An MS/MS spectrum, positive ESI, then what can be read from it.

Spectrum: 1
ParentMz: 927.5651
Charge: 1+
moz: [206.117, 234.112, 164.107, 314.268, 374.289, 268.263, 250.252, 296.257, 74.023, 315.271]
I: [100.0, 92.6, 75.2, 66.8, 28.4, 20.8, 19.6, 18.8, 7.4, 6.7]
Fragments with one fitting formula: 164.107 C10H14NO+, 74.023 C2H4NO2+. Formula: undetermined. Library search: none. Retention time: 5.6 min.

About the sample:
Organism: Alternaria
Acquired on: Q Exactive
Material: fungal culture extract
Method: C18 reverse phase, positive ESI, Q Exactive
Time: 3 weeks
Extract: ethyl acetate
Project: Chemical and Genetic Fungal Diversity
Keywords: LCMS, ALTERNARIA
